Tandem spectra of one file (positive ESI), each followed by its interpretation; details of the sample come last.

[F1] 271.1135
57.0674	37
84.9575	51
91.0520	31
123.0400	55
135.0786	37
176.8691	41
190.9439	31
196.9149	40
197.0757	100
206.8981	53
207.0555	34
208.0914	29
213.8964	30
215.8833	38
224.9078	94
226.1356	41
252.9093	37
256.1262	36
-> No confident match or formula. Retention 463 s.

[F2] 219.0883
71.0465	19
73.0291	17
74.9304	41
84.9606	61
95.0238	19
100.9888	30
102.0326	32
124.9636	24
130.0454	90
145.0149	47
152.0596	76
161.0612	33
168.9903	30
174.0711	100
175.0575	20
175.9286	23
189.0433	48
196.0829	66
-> Not annotated. Retention 499 s.

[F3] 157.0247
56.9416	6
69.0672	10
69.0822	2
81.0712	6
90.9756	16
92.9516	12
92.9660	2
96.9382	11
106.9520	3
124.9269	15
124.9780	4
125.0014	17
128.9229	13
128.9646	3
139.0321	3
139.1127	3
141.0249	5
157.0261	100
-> Likely inorganic or metal-containing ion. Confidence 0.65. Retention 461 s.

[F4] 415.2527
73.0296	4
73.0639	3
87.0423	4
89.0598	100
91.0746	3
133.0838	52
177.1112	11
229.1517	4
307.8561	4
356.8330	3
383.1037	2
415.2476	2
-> Tentatively Nonaethylene glycol, OCCOCCOCCOCCOCCOCCOCCOCCOCCO (C18H38O10, [M+H]+). Another ion of the same compound would help confirm this. Confidence 0.50. Retention 478 s.
Annotated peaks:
  89.0598: C4H9O2+
  177.1112: C8H17O4+
  415.2476: C18H39O10+ (precursor)

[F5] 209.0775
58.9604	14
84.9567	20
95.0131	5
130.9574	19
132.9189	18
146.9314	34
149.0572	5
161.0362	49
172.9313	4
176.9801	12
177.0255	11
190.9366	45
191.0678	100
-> Tentative composition C9H14NaO4+. Some main peaks are unassigned, so the spectrum may be mixed. Retention 485 s.

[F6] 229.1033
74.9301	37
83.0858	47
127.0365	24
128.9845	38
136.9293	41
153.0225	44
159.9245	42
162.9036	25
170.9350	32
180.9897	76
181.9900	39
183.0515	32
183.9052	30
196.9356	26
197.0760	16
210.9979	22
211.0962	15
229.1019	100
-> Precursor loses CH4O to 197.0760. Retention 474 s.

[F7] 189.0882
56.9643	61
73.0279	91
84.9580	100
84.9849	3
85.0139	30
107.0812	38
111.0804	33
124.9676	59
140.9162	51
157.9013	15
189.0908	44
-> Unassigned. Retention 554 s.

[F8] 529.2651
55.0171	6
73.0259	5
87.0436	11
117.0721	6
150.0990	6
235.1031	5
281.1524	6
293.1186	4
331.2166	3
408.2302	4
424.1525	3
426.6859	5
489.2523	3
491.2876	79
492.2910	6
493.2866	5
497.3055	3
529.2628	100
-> Unknown. Retention 576 s.

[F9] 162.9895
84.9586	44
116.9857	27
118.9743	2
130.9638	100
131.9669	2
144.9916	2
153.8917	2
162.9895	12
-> Likely inorganic or metal-containing ion. Confidence 0.80. Retention 464 s.

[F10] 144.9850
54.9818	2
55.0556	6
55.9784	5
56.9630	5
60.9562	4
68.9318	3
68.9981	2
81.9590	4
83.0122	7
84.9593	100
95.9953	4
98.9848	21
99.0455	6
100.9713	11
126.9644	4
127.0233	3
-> Likely inorganic or metal-containing ion. Confidence 0.80. Retention 551 s.

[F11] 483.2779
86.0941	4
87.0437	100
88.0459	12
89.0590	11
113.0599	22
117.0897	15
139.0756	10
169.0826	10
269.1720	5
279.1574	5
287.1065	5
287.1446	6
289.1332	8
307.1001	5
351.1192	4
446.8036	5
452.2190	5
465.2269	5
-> Ion C22H43O11+, likely [M+H]+ of C22H42O11; structure open. A better scan would help confirm this. Confidence 0.73. Retention 538 s.
Annotated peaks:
  87.0437: C4H7O2+
  89.0590: C4H9O2+
  113.0599: C6H9O2+
  117.0897: C6H13O2+
  139.0756: C8H11O2+

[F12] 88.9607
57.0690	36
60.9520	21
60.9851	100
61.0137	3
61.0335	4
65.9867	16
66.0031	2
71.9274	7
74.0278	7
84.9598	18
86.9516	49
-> Likely inorganic or metal-containing ion. Confidence 0.80. Retention 473 s.

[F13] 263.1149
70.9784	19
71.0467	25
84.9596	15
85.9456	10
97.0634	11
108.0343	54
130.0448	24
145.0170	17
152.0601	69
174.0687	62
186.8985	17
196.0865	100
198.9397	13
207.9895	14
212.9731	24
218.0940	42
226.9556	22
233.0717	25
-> Precursor loses CH3NO to 218.0940. Retention 545 s.

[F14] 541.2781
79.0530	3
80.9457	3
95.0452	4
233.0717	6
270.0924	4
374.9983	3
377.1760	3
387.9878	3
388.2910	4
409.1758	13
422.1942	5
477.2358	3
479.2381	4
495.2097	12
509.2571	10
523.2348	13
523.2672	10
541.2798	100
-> Precursor loses H2O to 523.2672. Retention 518 s.

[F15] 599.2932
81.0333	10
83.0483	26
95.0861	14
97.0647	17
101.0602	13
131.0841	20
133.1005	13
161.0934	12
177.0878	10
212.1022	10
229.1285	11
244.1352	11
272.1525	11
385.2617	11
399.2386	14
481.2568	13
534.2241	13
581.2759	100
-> Unknown. Retention 588 s.

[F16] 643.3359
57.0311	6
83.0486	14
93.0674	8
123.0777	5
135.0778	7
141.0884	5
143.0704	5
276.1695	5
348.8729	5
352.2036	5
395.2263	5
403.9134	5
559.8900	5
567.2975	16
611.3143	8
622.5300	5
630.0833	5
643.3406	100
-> Not annotated. Retention 557 s.

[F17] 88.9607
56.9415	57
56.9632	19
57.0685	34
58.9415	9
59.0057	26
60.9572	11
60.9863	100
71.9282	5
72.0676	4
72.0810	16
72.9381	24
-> Likely inorganic or metal-containing ion. Confidence 0.80. Retention 550 s.

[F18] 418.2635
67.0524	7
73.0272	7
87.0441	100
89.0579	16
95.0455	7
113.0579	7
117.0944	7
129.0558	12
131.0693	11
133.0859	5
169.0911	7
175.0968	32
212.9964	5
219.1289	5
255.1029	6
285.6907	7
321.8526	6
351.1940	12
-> No annotation. Retention 467 s.

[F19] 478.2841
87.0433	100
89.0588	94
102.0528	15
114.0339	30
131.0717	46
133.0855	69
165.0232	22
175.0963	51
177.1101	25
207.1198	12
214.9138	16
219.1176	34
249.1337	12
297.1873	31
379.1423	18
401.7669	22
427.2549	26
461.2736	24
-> Unassigned. Retention 508 s.

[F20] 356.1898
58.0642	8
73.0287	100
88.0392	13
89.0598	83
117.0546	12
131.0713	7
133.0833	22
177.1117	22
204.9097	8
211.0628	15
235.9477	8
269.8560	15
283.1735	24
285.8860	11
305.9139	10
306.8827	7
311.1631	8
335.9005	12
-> Ion C14H30NO9+, likely [M+NH4]+ of C14H26O9; structure open. Class: Carboxylic acids and derivatives. Confidence 0.75. Retention 491 s.
Annotated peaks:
  73.0287: C3H5O2+
  89.0598: C4H9O2+
  117.0546: C5H9O3+
  177.1117: C8H17O4+
  283.1735: C12H27O7+ (C2H3NO2 lost)
Possible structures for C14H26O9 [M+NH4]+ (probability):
  48% O=C(O)CCOCCOCCOCCOCCOCCC(=O)O
  52% something else

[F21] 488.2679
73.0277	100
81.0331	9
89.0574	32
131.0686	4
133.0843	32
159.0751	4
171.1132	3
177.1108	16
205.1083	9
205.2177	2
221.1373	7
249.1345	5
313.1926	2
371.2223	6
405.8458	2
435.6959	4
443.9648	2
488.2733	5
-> Tentative composition C20H42NO12+. Confidence 0.59. Retention 566 s.
Annotated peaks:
  73.0277: C3H5O2+
  81.0331: C5H5O+
  133.0843: C6H13O3+
  177.1108: C8H17O4+
  221.1373: C10H21O5+
  488.2733: C20H42NO12+ (precursor)
Possible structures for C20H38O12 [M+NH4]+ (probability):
  12% O=COCCOCCOCCOCCOCCOCCOCCOCCOCCOC=O (in silico)
  7% O=C(O)CCOCCOCCOCCOCCOCCOCCOCCOCCC(=O)O
  81% something else

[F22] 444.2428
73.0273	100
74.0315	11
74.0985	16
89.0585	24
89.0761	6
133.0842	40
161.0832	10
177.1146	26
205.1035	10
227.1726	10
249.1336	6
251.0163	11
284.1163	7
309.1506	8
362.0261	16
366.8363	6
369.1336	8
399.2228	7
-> Unassigned. Retention 546 s.

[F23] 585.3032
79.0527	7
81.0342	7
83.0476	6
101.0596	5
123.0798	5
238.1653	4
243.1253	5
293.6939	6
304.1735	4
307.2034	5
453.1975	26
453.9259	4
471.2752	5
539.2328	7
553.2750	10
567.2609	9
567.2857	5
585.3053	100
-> Precursor loses CH4O to 553.2750. Retention 540 s.

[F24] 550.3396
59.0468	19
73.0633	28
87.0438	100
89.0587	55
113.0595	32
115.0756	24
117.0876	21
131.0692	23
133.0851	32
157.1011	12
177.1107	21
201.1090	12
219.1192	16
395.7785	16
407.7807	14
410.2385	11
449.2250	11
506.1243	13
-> Unknown. Retention 537 s.

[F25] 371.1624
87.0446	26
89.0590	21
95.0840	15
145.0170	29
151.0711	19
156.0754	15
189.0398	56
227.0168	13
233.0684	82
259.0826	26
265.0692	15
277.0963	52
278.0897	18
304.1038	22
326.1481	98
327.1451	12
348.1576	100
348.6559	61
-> No annotation. Retention 578 s.

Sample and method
Organism or sample type: Mus musculus
Acquired on: 6545 Q-TOF LC/MS
Study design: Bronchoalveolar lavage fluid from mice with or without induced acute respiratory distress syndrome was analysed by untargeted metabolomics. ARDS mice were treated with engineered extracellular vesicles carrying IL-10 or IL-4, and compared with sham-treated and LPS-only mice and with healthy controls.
This injection: treatment: IL-4 engineered extracellular vesicles; material: bronchoalveolar lavage fluid; latitude and longitude as deposited: 40.00 N, 83.02 W; extract: chloroform-methanol-water (1:3:1); health: ARDS (acute respiratory distress syndrome)
Project: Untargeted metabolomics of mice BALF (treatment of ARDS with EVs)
